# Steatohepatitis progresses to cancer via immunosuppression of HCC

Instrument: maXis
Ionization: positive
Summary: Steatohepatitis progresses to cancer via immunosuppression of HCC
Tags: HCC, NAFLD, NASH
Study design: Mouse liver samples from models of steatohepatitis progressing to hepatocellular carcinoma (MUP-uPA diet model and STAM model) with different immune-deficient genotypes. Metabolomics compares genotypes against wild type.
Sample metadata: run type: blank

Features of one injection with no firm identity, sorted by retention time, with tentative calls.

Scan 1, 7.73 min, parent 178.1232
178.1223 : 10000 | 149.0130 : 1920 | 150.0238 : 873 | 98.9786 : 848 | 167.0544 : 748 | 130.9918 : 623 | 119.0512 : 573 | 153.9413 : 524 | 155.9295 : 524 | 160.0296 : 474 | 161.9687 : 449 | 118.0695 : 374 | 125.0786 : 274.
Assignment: Tentative composition C11H16NO+. This scan alone may not settle the call.

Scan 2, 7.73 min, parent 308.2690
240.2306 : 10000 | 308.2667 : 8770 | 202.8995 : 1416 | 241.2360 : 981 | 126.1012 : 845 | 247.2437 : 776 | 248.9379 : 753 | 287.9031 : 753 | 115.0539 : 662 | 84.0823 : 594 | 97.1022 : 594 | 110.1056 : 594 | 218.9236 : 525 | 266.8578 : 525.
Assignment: [M+H]+ of C18H33N3O; a weak lead is N-(3-imidazol-1-ylpropyl)dodecanamide, CCCCCCCCCCCC(=O)NCCCn1ccnc1 or something close to it.
Chance of each structure for C18H33N3O [M+H]+: 58% N-(3-imidazol-1-ylpropyl)dodecanamide, CCCCCCCCCCCC(=O)NCCCn1ccnc1; 42% other
Annotated peaks: 308.2667: C18H34N3O+ (precursor); 240.2306: C15H30NO+ (loss of C3H4N2); 126.1012: C6H12N3+ (loss of C12H22O); 115.0539: C9H7+ (loss of C9H27N3O); 97.1022: C7H13+; 84.0823: C5H10N+

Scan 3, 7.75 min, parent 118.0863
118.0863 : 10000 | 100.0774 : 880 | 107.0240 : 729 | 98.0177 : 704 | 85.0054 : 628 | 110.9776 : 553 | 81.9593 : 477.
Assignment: Composition C5H12NO2+; not identified further.

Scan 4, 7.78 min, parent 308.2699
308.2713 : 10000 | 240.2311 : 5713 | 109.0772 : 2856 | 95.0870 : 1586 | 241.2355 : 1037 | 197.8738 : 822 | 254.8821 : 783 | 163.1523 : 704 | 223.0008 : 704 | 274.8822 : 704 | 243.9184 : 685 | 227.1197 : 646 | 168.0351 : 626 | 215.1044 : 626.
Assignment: Tentative composition C18H34N3O+.

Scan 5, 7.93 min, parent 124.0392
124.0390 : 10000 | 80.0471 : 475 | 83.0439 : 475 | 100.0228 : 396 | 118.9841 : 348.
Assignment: Tentative composition C6H6NO2+.

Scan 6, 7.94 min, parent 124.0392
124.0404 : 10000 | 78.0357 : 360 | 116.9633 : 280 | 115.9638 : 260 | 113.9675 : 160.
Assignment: Tentative composition C6H6NO2+. This scan alone may not settle the call.

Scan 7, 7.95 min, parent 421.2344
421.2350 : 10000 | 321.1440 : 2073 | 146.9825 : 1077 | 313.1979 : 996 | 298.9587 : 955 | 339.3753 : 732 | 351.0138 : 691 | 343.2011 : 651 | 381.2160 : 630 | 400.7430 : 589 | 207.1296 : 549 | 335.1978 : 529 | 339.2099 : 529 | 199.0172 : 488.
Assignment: Tentatively Tri(butoxyethyl)phosphate, CCCCOCCOP(=O)(OCCOCCCC)OCCOCCCC (C18H39O7P, [M+Na]+).

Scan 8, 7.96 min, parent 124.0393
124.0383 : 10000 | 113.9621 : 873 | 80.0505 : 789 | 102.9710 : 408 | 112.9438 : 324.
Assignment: Composition C6H6NO2+; not identified further. This scan alone may not settle the call.
